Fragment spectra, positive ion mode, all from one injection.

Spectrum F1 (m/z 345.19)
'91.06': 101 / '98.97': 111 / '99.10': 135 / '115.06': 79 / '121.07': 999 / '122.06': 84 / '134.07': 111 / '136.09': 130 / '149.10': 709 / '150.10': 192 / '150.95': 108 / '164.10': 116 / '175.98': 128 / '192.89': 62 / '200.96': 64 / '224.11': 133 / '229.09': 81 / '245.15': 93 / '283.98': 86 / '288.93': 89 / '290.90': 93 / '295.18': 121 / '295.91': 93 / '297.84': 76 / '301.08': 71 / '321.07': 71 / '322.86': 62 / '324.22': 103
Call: Ion formula probably C19H25N2O4+. This scan alone may not settle the call. RT = 3.2 min

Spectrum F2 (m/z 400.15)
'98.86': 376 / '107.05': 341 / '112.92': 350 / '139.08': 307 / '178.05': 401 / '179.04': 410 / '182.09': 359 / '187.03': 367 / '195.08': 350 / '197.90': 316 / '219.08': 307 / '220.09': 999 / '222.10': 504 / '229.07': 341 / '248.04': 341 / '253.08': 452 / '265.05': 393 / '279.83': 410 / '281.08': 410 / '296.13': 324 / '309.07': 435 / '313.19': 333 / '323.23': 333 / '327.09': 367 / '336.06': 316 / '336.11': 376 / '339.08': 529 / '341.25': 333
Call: Ion formula probably C21H25ClFNNaO2+. Another ion of the same compound would help confirm this. RT = 3.4 min

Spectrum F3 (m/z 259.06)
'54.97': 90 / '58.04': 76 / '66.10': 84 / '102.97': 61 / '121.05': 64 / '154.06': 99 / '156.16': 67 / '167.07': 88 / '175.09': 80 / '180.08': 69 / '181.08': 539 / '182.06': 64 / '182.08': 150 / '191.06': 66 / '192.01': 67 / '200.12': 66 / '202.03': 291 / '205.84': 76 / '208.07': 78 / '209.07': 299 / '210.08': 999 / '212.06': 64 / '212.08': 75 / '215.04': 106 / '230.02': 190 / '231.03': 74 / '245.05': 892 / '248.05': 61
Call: Ion formula probably C14H12ClN2O+. Confidence 0.56. RT = 4.0 min.
Ranked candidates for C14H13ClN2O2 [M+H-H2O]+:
0.11 methyl 2-(3-chloro-2-methylanilino)pyridine-3-carboxylate, COC(=O)c1cccnc1Nc1cccc(Cl)c1C (in silico)
0.89 not listed

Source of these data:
Acquired on: maXis
Study design: A library of known pharmacologically active compounds was pooled by plate row and analysed by LC-MS/MS to build reference spectra for a spectral library. Each run holds a pool of compounds from one library stock plate, with no biological comparison.
Sample: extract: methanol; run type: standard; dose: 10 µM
Title: NIH Pharmacologically Active Library
